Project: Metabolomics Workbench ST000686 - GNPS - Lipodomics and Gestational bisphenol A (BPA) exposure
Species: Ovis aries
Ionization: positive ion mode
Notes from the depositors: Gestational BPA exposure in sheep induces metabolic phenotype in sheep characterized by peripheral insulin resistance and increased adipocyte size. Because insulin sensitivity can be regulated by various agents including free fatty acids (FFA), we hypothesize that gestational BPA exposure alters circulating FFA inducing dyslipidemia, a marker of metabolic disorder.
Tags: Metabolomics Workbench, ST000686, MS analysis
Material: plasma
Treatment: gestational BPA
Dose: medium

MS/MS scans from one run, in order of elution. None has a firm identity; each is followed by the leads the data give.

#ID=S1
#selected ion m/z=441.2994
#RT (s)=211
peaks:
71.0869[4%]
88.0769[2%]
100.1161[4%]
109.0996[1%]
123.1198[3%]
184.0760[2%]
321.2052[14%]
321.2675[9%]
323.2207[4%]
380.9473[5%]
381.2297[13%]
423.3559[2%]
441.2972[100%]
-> Ion formula probably C23H46KO5+. Another ion of the same compound would help confirm this.

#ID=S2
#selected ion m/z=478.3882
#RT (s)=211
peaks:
88.0760[62%] C4H10NO+
88.1127[100%] C5H14N+
149.0238[1%]
391.2836[5%] C24H39O4+
418.3385[1%]
478.3877[36%] precursor
-> Ion formula probably C29H52NO4+. Likely class: Steroids and steroid derivatives. (p = 0.55)

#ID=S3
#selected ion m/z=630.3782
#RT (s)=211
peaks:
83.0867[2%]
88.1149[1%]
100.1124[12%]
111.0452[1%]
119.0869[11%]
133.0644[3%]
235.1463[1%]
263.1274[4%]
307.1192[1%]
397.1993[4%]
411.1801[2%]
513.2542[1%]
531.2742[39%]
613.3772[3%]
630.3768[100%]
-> Small ions: 100.1124 C6H14N+. Tentative formulas, best first: C32H57NO9P+ (93% of fragment height).

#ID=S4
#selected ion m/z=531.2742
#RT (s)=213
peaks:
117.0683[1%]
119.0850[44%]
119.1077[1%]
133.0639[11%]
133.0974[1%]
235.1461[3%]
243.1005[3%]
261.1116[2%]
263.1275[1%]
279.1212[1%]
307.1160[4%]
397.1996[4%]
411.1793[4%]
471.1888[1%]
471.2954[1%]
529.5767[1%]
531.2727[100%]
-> Small ions: 119.0850 C9H11+. Tentative formulas, best first: C26H44O9P+ (87% of fragment height).

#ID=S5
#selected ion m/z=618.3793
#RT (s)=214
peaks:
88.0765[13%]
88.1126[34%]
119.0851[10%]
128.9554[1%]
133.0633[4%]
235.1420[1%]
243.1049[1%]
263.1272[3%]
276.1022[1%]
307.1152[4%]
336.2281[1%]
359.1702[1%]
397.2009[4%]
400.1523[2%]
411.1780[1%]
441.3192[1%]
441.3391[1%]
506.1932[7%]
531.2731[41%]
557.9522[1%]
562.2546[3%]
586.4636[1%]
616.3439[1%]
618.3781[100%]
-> Small ions: 119.0851 C9H11+, 88.1126 C5H14N+, 88.0765 C4H10NO+.

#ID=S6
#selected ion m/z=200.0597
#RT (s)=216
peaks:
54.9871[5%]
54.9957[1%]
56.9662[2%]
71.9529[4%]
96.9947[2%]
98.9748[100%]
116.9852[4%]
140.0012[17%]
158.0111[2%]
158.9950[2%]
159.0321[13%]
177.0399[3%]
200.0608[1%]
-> Probably not a sample metabolite as such: calcium adduct ion, CaC7H14NO3+. (p = 0.58)

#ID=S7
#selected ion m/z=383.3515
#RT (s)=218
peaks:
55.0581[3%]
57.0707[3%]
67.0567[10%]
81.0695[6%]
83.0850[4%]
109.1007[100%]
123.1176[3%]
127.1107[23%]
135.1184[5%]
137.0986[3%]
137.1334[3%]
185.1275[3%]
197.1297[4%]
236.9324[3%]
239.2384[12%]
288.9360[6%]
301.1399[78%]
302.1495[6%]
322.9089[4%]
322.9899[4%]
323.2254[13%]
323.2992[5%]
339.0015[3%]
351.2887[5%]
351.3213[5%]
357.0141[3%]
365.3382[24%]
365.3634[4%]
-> Small ions: 109.1007 C8H13+, 81.0695 C6H9+.

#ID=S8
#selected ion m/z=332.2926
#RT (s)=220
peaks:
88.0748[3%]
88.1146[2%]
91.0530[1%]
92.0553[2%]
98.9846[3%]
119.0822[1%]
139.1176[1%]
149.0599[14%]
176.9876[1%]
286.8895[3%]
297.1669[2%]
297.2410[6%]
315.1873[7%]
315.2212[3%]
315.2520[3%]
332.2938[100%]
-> Ion formula probably C20H39NNaO+. Another ion of the same compound would help confirm this.

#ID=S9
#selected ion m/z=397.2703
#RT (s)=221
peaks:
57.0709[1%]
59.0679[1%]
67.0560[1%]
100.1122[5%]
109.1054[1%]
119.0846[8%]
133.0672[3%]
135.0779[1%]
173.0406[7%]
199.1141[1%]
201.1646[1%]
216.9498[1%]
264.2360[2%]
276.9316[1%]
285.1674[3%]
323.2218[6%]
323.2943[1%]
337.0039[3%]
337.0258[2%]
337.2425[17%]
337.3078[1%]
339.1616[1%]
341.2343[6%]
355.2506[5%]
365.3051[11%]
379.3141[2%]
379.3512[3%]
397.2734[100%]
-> The ion is C21H42KO4+. Another ion of the same compound would help confirm this.

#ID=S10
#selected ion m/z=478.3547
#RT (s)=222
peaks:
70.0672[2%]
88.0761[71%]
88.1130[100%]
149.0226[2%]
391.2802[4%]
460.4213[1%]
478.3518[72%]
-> Small ions: 88.1130 C5H14N+, 88.0761 C4H10NO+. Tentative formulas, best first: C28H48NO5+ (82% of fragment height).

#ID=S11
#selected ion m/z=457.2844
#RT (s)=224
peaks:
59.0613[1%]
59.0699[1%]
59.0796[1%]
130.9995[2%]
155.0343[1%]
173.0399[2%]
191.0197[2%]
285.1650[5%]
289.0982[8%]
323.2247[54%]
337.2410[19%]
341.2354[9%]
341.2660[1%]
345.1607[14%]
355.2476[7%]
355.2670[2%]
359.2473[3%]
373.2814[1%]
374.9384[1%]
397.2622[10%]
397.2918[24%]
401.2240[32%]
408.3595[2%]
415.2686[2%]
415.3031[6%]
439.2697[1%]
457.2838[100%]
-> Losses from the precursor: C4H8 to 401.2240, C2H4O2 to 397.2622.

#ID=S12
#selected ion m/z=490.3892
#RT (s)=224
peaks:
55.0572[2%]
83.0865[8%] C6H11+
100.1123[97%] C6H14N+
149.0216[3%]
167.0287[1%]
391.2838[5%] C24H39O4+
490.3884[100%] precursor
-> C30H52NO4+; most likely C30H51NO4 as [M+H]+. No structure assigned. (p = 0.87)

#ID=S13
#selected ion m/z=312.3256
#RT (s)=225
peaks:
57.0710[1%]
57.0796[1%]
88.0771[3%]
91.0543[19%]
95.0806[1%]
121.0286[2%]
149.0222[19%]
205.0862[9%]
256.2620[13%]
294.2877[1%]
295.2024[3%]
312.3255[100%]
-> Ion formula probably C20H42NO+.

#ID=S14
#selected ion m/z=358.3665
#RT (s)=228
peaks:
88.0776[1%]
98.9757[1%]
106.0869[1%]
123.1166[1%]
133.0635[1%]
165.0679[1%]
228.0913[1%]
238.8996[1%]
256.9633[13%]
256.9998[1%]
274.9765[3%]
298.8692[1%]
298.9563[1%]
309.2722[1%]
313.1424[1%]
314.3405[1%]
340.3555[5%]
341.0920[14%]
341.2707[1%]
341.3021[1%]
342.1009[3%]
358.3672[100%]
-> Ion formula probably C22H48NO2+.

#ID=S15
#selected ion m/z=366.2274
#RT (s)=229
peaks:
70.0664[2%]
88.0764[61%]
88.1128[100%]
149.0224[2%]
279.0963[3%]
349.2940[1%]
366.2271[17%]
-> Tentative formulas, best first: C20H32NO5+ (82% of fragment height). Under C20H32NO5+: peaks explained: 88.1128 C5H14N+, 88.0764 C4H10NO+.

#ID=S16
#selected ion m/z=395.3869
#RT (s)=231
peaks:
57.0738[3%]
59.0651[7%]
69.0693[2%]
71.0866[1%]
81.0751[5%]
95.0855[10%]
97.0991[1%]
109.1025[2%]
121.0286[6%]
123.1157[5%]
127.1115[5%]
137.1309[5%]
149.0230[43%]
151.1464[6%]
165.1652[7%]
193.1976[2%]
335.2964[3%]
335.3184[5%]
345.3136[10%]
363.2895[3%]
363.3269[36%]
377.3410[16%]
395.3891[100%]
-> The ion is C26H51O2+. A better scan would help confirm this.

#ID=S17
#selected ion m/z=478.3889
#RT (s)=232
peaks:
70.0692[1%]
88.0769[32%] C4H10NO+
88.1132[100%] C5H14N+
149.0229[2%]
391.2903[2%]
478.3884[29%] precursor
-> Ion formula probably C29H52NO4+. Likely class: Steroids and steroid derivatives. A better scan would help confirm this. (p = 0.82)

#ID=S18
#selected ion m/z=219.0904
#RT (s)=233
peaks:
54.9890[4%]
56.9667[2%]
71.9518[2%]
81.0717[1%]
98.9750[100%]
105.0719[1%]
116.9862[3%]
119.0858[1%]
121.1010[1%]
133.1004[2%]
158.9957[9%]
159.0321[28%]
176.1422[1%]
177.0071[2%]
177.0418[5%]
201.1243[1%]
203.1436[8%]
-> Likely metal adduct ion. (p = 0.71)

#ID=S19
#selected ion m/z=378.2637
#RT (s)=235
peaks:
55.0569[4%]
83.0859[9%] C6H11+
88.0778[1%]
98.9751[2%]
100.1120[100%] C6H14N+
149.0237[2%]
172.9413[1%]
214.9532[6%]
224.9567[2%]
256.9640[16%]
257.9609[4%]
257.9704[15%]
258.9642[5%]
260.9631[2%]
274.9739[3%]
275.0035[3%]
275.9749[7%]
279.0948[3%]
279.1587[3%]
282.9933[3%]
297.0095[4%]
300.8839[2%]
317.8999[1%]
343.2673[2%]
346.2875[1%]
361.1709[2%]
361.3211[2%]
378.2638[32%] precursor
-> C22H36NO4+; most likely C22H35NO4 as [M+H]+. No structure assigned. Likely class: Benzene and substituted derivatives. A better scan would help confirm this. (p = 0.79).
Candidates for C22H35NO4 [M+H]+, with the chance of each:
CCCCCCCCOC(=O)c1ccccc1C(=O)OCCN(CC)CC (14%)
something else (86%)
